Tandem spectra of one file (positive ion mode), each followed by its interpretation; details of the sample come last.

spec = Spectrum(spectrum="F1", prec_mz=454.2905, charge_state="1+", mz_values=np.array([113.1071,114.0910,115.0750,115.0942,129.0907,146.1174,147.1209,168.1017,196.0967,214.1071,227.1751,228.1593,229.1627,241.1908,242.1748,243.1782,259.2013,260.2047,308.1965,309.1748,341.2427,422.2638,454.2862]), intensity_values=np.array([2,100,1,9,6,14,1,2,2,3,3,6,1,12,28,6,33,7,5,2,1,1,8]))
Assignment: Ion C23H40N3O6+, likely [M+H]+ of C23H39N3O6; structure open. It comes off at 5.3 min.
Fragment ions: m/z 454.2862 C23H40N3O6+ precursor; m/z 308.1965 C16H26N3O3+; m/z 259.2013 C13H27N2O3+; m/z 242.1748 C13H24NO3+; m/z 241.1908 C13H25N2O2+; m/z 228.1593 C12H22NO3+; m/z 146.1174 C7H16NO2+; m/z 129.0907 C7H13O2+; m/z 114.0910 C6H12NO+
Chance of each structure for C23H39N3O6 [M+H]+: COC(=O)CCCCCNC(=O)CCCCCNC(=O)CCCCCN1C(=O)CCC1=O (in silico), p=11%; none of these, p=89%

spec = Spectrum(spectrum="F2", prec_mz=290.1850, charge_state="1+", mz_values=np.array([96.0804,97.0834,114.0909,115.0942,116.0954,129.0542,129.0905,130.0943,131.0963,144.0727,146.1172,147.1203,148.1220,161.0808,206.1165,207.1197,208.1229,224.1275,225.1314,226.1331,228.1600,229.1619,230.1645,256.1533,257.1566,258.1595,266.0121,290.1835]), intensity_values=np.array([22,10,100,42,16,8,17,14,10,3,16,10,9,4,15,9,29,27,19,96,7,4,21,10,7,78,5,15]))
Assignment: Precursor loses C2H4O2 to 230.1645. By mass alone: 146.1172 C7H16NO2+, 129.0905 C7H13O2+, 114.0909 C6H12NO+, 96.0804 C6H10N+. Formula candidates: C16H24N3O2+ (score 0.10, explains 57%). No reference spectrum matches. It comes off at 5.5 min.

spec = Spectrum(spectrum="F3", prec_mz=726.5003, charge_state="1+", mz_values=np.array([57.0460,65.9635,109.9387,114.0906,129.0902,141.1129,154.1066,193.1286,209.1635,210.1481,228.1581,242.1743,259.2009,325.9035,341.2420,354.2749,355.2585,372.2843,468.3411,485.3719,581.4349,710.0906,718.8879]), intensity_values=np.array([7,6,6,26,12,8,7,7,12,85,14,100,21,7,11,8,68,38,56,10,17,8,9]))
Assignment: By mass alone: 141.1129 C6H13N4+, 129.0902 C7H13O2+, 114.0906 C6H12NO+. Formula candidates: C37H68N5O9+ (score 0.19, explains 85%). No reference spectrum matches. It comes off at 5.3 min.

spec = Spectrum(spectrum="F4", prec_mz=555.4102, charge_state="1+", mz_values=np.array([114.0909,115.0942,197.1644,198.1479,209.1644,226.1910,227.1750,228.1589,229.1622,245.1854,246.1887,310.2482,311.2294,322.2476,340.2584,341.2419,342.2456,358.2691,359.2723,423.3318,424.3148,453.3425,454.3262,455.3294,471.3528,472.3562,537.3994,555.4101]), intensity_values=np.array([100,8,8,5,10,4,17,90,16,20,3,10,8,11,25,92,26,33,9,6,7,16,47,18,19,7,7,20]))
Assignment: Ion C29H55N4O6+, likely [M+H]+ of C29H54N4O6; structure open. It comes off at 5.4 min.
Fragment ions: m/z 555.4101 C29H55N4O6+ precursor; m/z 537.3994 C29H53N4O5+ (H2O lost); m/z 471.3528 C24H47N4O5+ (C5H8O lost); m/z 454.3262 C24H44N3O5+; m/z 453.3425 C24H45N4O4+; m/z 424.3148 C23H42N3O4+; m/z 423.3318 C23H43N4O3+; m/z 358.2691 C18H36N3O4+; m/z 341.2419 C18H33N2O4+; m/z 340.2584 C18H34N3O3+; m/z 322.2476 C18H32N3O2+; m/z 310.2482 C17H32N3O2+; m/z 245.1854 C12H25N2O3+; m/z 228.1589 C12H22NO3+; m/z 227.1750 C12H23N2O2+; m/z 226.1910 C12H24N3O+; m/z 209.1644 C12H21N2O+; m/z 198.1479 C11H20NO2+; m/z 197.1644 C11H21N2O+; m/z 114.0909 C6H12NO+
Chance of each structure for C29H54N4O6 [M+H]+: CCCCC(=O)NCCCCCC(=O)NCCCCCC(=O)NCCCCCC(=O)NCCCCCC(=O)O (in silico), p=16%; none of these, p=84%

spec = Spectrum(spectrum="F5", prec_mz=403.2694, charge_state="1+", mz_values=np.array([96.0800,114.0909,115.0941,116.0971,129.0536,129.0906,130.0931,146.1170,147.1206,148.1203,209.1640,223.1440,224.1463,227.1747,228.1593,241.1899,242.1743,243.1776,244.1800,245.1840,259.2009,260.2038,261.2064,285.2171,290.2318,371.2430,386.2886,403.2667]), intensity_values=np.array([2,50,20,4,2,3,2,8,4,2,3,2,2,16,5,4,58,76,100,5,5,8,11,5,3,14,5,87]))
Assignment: Precursor loses CH4O to 371.2430. By mass alone: 146.1170 C7H16NO2+, 114.0909 C6H12NO+. No confident formula. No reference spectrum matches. It comes off at 5.6 min.

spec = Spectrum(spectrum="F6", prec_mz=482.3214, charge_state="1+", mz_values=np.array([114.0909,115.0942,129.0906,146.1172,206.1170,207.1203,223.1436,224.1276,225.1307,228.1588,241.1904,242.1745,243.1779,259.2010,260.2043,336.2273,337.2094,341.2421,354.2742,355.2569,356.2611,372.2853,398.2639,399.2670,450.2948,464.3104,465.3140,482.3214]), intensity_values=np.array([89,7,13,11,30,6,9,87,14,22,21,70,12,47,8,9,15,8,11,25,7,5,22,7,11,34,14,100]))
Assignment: Ion C25H44N3O6+, likely [M+H]+ of C25H43N3O6; structure open. It comes off at 5.4 min.
Fragment ions: m/z 482.3214 C25H44N3O6+ precursor; m/z 464.3104 C25H42N3O5+ (H2O lost); m/z 450.2948 C24H40N3O5+ (CH4O lost); m/z 398.2639 C20H36N3O5+ (C5H8O lost); m/z 355.2569 C19H35N2O4+; m/z 354.2742 C19H36N3O3+; m/z 341.2421 C18H33N2O4+; m/z 336.2273 C18H30N3O3+; m/z 259.2010 C13H27N2O3+; m/z 242.1745 C13H24NO3+; m/z 241.1904 C13H25N2O2+; m/z 228.1588 C12H22NO3+; m/z 224.1276 C12H18NO3+; m/z 223.1436 C12H19N2O2+; m/z 206.1170 C12H16NO2+; m/z 146.1172 C7H16NO2+; m/z 129.0906 C7H13O2+; m/z 114.0909 C6H12NO+

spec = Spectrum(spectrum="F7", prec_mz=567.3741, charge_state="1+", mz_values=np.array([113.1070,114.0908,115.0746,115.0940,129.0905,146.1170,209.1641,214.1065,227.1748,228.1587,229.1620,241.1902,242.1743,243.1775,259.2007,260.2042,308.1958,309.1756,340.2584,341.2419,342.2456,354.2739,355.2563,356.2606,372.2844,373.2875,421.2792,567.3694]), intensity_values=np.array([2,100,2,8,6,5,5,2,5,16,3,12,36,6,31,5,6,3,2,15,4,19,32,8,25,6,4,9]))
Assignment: Best ion formula, uncertain: C29H51N4O7+. It comes off at 5.6 min.
Fragment ions: m/z 567.3694 C29H51N4O7+ precursor; m/z 372.2844 C19H38N3O4+; m/z 355.2563 C19H35N2O4+; m/z 354.2739 C19H36N3O3+; m/z 341.2419 C18H33N2O4+; m/z 308.1958 C16H26N3O3+; m/z 259.2007 C13H27N2O3+; m/z 242.1743 C13H24NO3+; m/z 241.1902 C13H25N2O2+; m/z 228.1587 C12H22NO3+; m/z 227.1748 C12H23N2O2+; m/z 209.1641 C12H21N2O+; m/z 146.1170 C7H16NO2+; m/z 129.0905 C7H13O2+; m/z 114.0908 C6H12NO+

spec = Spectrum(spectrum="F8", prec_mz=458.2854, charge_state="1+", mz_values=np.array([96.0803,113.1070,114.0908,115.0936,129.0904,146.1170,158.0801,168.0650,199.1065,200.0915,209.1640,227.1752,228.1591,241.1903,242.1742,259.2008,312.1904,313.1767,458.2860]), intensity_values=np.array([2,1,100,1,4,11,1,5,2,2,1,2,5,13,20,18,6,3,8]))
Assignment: Best ion formula, uncertain: C22H40N3O7+. It comes off at 5.2 min.
Fragment ions: m/z 458.2860 C22H40N3O7+ precursor; m/z 312.1904 C15H26N3O4+; m/z 259.2008 C13H27N2O3+; m/z 242.1742 C13H24NO3+; m/z 241.1903 C13H25N2O2+; m/z 228.1591 C12H22NO3+; m/z 168.0650 C8H10NO3+; m/z 146.1170 C7H16NO2+; m/z 129.0904 C7H13O2+; m/z 114.0908 C6H12NO+

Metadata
Source given for the study: environmental samples
Mass spectrometer: Q Exactive
This injection: material: deep seawater dissolved organic matter; setting: GOSHIP cruise, Pacific, deep water (>500 m)
Study: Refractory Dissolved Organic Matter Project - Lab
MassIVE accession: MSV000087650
